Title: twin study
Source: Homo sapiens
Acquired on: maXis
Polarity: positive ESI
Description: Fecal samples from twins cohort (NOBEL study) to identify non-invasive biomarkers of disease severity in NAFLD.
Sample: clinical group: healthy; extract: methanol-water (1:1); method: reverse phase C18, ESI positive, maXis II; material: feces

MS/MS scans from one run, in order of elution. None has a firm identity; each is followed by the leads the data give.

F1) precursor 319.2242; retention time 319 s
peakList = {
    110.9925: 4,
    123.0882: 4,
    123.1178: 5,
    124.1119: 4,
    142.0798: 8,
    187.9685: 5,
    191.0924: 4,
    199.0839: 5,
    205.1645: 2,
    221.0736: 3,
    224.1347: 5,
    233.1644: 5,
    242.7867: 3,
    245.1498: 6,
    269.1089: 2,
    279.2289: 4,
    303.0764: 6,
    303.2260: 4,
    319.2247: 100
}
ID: Composition C18H32NaO3+; not identified further. Another ion of the same compound would help confirm this.

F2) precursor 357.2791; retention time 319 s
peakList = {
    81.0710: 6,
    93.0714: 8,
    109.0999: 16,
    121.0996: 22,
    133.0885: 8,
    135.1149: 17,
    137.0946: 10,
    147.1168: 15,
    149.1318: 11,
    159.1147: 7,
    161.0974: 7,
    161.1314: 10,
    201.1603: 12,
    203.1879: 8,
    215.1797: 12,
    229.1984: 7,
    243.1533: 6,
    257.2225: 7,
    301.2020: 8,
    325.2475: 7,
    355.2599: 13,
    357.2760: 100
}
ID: Composition C24H37O2+; not identified further.

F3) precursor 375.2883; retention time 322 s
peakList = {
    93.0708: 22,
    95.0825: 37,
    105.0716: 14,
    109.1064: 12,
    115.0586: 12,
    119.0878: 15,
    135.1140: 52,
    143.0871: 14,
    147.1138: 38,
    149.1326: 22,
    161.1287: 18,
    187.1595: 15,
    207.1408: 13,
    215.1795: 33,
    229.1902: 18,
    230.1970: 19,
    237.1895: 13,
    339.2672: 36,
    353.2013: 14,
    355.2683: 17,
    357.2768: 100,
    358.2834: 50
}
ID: Composition C24H39O3+; not identified further. Much of the strong signal is not assigned to this ion.

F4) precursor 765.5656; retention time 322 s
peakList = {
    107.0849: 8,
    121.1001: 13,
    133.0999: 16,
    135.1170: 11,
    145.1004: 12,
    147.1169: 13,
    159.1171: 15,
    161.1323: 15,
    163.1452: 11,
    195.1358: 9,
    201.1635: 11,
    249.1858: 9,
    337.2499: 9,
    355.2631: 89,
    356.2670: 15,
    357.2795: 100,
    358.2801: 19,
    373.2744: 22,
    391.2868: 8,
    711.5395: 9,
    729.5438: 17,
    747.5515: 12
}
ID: Ion formula probably C48H77O7+. Confidence 0.80.
Peak formulas, by exact mass: m/z 107.0849 C8H11+ | m/z 121.1001 C9H13+ | m/z 133.0999 C10H13+ | m/z 135.1170 C10H15+ | m/z 145.1004 C11H13+ | m/z 147.1169 C11H15+ | m/z 159.1171 C12H15+ | m/z 161.1323 C12H17+ | m/z 201.1635 C15H21+ | m/z 337.2499 C24H33O+ | m/z 355.2631 C24H35O2+ | m/z 729.5438 C48H73O5+ (loss of 2 H2O) | m/z 747.5515 C48H75O6+ (loss of H2O)

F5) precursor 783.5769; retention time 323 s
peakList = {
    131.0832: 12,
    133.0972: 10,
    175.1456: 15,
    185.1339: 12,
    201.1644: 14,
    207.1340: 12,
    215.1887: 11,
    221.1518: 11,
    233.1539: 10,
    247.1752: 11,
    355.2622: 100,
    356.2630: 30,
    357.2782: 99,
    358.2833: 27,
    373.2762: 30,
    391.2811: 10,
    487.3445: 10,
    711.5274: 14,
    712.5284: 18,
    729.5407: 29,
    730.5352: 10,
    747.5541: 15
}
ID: Likely formula C48H78O8 ([M+H]+, ion C48H79O8+). Confidence 0.74.
Peak formulas, by exact mass: m/z 221.1518 C14H21O2+ | m/z 355.2622 C24H35O2+ | m/z 357.2782 C24H37O2+ | m/z 391.2811 C24H39O4+ | m/z 729.5407 C48H73O5+ (loss of 3 H2O) | m/z 730.5352 C44H74O8+• | m/z 747.5541 C48H75O6+ (loss of 2 H2O)
Ranked candidates for C48H78O8 [M+H]+: CC(CCC(=O)O)C1CCC2C3C(O)CC4CC(OC(=O)CCC(C)C5CCC6C7C(O)CC8CC(O)CCC8(C)C7CC(O)C56C)CCC4(C)C3CCC12C (0.07) | CC(CCC(=O)OC1CCC2(C)C(C1)CC(O)C1C2CC(O)C2(C)C(C(C)CCC(=O)O)CCC12)C1CCC2C3CCC4CC(O)CCC4(C)C3CC(O)C12C (0.07) | CC(CCC(=O)OC1CCC2(C)C(C1)CC(O)C1C2CC(O)C2(C)C(C(C)CCC(=O)O)CCC12)C1CCC2C3C(O)CC4CC(O)CCC4(C)C3CCC12C (0.06) | none of these (0.80)

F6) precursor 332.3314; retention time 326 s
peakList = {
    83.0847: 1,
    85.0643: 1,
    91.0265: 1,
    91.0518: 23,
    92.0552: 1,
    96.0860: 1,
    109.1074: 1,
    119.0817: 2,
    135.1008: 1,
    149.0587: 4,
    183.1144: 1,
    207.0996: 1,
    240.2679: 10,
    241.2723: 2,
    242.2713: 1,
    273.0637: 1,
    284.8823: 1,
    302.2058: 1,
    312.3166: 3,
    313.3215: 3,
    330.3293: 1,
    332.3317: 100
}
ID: Composition C23H42N+; not identified further. A better scan would help confirm this.

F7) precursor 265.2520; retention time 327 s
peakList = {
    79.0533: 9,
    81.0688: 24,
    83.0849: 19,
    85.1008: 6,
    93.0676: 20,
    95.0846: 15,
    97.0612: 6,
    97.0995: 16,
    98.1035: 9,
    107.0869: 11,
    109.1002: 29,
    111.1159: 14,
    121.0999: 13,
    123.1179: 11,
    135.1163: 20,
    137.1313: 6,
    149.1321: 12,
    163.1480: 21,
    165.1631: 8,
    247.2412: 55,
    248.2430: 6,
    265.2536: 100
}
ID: Mass differences fit H2O to 247.2412. Low-mass fragments fit 165.1631 C12H21+, 163.1480 C12H19+, 149.1321 C11H17+, 137.1313 C10H17+, 135.1163 C10H15+, 111.1159 C8H15+, 109.1002 C8H13+, 95.0846 C7H11+, 85.1008 C6H13+, 83.0849 C6H11+, 79.0533 C6H7+.

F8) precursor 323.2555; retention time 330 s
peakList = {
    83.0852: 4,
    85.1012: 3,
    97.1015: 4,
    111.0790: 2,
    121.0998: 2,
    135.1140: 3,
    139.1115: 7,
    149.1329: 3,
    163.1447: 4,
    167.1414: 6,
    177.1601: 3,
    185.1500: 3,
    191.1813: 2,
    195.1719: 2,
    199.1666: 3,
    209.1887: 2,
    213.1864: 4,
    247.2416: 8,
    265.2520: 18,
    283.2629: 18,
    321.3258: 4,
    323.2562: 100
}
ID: Ion formula probably C18H36NaO3+. Confidence 0.85.
Peak formulas, by exact mass: m/z 83.0852 C6H11+ | m/z 85.1012 C6H13+ | m/z 97.1015 C7H13+ | m/z 111.0790 C7H11O+ | m/z 121.0998 C9H13+ | m/z 139.1115 C9H15O+ (loss of C9H21NaO2) | m/z 149.1329 C11H17+ (loss of C7H19NaO3) | m/z 195.1719 C11H24NaO+ (loss of C7H12O2) | m/z 209.1887 C14H25O+ (loss of C4H11NaO2) | m/z 247.2416 C18H31+ (loss of H5NaO3) | m/z 265.2520 C18H33O+ (loss of H3NaO2) | m/z 283.2629 C18H35O2+ (loss of HNaO) | m/z 323.2562 C18H36NaO3+ precursor

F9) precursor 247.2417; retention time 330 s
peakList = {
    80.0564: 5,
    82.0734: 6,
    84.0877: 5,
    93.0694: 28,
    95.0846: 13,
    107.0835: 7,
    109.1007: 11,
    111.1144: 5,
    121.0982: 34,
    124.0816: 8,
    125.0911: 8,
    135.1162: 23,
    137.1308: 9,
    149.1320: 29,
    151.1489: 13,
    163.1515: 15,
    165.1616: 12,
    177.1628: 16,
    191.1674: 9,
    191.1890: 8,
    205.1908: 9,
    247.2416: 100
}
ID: Composition C18H31+; not identified further. A better scan would help confirm this.

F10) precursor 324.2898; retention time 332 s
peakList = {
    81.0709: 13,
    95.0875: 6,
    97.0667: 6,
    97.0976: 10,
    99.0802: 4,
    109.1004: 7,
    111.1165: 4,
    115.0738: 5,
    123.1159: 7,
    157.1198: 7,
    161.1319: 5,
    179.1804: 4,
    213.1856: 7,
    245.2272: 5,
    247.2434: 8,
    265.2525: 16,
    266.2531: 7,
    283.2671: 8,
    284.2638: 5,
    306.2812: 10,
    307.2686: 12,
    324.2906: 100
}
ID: Low-mass fragments fit 123.1159 C9H15+, 111.1165 C8H15+, 109.1004 C8H13+, 99.0802 C6H11O+.

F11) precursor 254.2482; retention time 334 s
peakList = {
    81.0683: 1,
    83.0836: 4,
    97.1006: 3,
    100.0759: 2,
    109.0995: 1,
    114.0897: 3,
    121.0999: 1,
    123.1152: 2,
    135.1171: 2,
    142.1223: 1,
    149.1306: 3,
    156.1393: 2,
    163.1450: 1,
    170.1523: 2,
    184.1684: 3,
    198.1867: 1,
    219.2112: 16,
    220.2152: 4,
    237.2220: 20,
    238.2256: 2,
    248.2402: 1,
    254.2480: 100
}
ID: Ion formula probably C16H32NO+. Possibly formed in the source.

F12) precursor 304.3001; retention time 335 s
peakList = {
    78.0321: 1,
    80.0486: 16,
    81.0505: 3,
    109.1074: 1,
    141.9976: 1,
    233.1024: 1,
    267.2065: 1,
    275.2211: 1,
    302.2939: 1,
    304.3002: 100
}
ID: Tentatively Cetylpyridinium, CCCCCCCCCCCCCCCC[n+]1ccccc1 or a related isomer (C21H38N, [M]+). Confidence 0.56.
Peak formulas, by exact mass: m/z 80.0486 C5H6N+ | m/z 304.3002 C21H38N+ precursor
Ranked candidates for C21H38N [M]+: Cetylpyridinium, CCCCCCCCCCCCCCCC[n+]1ccccc1 (0.56) | 1-(3-methylpentadecyl)pyridin-1-ium, CCCCCCCCCCCCC(C)CC[n+]1ccccc1 (0.07) | 1-[(4S)-4-methylpentadecyl]pyridin-1-ium, CCCCCCCCCCCC(C)CCC[n+]1ccccc1 (0.05) | 1-(2-methylpentadecyl)pyridin-1-ium, CCCCCCCCCCCCCC(C)C[n+]1ccccc1 (0.03) | 1-hexadecan-2-ylpyridin-1-ium, CCCCCCCCCCCCCCC(C)[n+]1ccccc1 (0.03) | none of these (0.26)

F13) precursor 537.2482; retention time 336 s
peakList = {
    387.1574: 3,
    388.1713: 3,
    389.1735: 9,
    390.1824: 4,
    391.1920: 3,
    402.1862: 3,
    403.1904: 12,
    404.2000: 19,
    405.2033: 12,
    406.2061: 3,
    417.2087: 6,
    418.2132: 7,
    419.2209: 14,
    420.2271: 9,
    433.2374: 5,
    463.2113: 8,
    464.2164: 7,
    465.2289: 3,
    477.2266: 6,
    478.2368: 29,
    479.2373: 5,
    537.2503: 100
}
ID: Likely formula C32H32N4O4 ([M+H]+, ion C32H33N4O4+). Confidence 0.74.
Peak formulas, by exact mass: m/z 404.2000 C29H26NO+ (loss of C3H7N3O3) | m/z 417.2087 C30H27NO+• | m/z 463.2113 C29H27N4O2+ (loss of C3H6O2) | m/z 477.2266 C30H29N4O2+ (loss of C2H4O2) | m/z 537.2503 C32H33N4O4+ precursor
Ranked candidates for C32H32N4O4 [M+H]+: CCC1=C(C)C2=CC3=NC(=CC4=NC(=CC5=NC(=CC1=N2)C(C)=C5)C(C)=C4CCC(=O)O)C(CCC(=O)O)=C3C (0.18) | CCC1=C(C)C2=CC3=NC(=CC4=NC(=CC5=NC(=CC1=N2)C(C)=C5CC)C(C)=C4C(=O)O)C(CCC(=O)O)=C3C (0.05) | CCC1=C(C)C2=CC3=NC(=CC4=NC(=CC5=NC(=CC1=N2)C(C)=C5C(=O)O)C(C)=C4CC)C(CCC(=O)O)=C3C (0.04) | none of these (0.73)

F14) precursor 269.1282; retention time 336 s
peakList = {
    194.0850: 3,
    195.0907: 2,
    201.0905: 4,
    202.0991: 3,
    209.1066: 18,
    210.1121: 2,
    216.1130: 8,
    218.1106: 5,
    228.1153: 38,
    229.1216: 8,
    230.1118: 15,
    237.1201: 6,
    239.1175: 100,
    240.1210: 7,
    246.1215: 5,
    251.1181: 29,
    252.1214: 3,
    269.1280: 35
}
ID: Likely formula C16H16N2O2 ([M+H]+, ion C16H17N2O2+). A better scan would help confirm this. Confidence 0.83.
Peak formulas, by exact mass: m/z 201.0905 C13H13O2+ (loss of C3H4N2) | m/z 209.1066 C14H13N2+ (loss of C2H4O2) | m/z 239.1175 C15H15N2O+ (loss of CH2O) | m/z 251.1181 C16H15N2O+ (loss of H2O) | m/z 269.1280 C16H17N2O2+ precursor

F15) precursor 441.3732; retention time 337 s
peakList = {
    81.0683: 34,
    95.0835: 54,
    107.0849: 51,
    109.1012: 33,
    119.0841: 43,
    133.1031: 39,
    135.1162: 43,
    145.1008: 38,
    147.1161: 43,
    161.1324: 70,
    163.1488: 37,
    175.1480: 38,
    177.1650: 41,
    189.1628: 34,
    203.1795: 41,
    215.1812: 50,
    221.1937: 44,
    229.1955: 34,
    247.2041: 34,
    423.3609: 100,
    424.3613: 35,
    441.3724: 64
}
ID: Composition C30H49O2+; not identified further.

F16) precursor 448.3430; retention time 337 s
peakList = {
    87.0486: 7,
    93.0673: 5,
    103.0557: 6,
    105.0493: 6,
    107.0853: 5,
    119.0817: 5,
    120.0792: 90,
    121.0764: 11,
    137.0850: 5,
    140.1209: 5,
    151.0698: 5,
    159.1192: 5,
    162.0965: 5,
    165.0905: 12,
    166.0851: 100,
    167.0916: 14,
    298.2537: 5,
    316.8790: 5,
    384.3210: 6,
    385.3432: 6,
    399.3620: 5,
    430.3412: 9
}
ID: Composition C27H46NO4+; not identified further.

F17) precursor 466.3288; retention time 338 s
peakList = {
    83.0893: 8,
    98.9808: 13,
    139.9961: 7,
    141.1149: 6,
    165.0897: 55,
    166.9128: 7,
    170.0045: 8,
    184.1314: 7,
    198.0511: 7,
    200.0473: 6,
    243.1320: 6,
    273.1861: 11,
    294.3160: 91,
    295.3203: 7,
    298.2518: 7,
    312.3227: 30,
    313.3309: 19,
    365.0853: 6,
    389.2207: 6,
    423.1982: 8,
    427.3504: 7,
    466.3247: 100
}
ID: Composition C23H49NO6P+; not identified further.

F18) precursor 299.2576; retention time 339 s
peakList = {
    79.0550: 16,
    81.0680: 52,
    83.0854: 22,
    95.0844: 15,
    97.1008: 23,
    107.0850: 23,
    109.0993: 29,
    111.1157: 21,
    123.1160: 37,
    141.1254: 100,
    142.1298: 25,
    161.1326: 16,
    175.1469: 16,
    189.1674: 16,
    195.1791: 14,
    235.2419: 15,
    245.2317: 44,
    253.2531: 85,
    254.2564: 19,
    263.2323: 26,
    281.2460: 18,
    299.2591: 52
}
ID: Mass differences fit H2O to 281.2460, CH2O2 + H2O to 235.2419. Low-mass fragments fit 123.1160 C9H15+, 111.1157 C8H15+, 97.1008 C7H13+, 95.0844 C7H11+, 83.0854 C6H11+.

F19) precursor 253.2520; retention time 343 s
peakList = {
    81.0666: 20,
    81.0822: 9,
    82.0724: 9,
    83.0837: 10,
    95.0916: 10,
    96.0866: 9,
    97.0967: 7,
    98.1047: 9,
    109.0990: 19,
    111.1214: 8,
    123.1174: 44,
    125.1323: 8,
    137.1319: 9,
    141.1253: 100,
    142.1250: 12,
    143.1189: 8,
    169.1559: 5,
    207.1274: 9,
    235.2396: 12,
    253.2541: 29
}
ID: Ion formula probably C17H33O+. Much of the strong signal is not assigned to this ion.

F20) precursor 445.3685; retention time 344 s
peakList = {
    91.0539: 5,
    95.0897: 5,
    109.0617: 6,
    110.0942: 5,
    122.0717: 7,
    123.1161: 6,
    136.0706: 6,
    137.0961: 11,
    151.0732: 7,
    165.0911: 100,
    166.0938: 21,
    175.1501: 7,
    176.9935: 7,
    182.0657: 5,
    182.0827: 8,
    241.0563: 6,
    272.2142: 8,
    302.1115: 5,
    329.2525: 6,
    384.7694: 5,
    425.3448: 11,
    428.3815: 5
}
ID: Likely formula C29H48O3 ([M+H]+, ion C29H49O3+). A better scan would help confirm this. Confidence 0.85.
Peak formulas, by exact mass: m/z 91.0539 C7H7+ | m/z 123.1161 C9H15+ | m/z 137.0961 C9H13O+ | m/z 165.0911 C10H13O2+
Ranked candidates for C29H48O3 [M+H]+: Cc1c(C)c2c(c(C)c1O)CCC(C)(CCCC(C)CCCC(C)CCCC(C)C=O)O2 (in silico) (0.08) | Cc1c(C)c2c(c(C)c1O)CCC(C)(CCCC(C)CCCC(C)CCCC1(C)CO1)O2 (in silico) (0.04) | Cc1c(C)c2c(c(C)c1O)CC(=O)C(C)(CCCC(C)CCCC(C)CCCC(C)C)O2 (0.03) | none of these (0.85)

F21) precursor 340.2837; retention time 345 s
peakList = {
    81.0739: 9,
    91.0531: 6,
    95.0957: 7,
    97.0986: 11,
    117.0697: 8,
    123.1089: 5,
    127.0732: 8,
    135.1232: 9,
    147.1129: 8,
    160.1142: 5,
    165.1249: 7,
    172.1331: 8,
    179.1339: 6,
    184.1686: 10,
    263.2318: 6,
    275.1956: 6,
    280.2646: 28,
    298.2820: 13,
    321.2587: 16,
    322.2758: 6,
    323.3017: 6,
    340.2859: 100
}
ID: Low-mass fragments fit 172.1331 C9H18NO2+, 117.0697 C9H9+.

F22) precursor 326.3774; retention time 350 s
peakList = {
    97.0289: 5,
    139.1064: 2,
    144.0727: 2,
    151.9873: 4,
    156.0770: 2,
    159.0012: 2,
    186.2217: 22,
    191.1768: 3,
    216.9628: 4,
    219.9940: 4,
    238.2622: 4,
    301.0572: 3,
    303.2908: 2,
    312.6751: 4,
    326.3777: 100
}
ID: Tentatively Didecyl-dimethylammonium, CCCCCCCCCC[N+](C)(C)CCCCCCCCCC or a related isomer (C22H48N, [M]+).
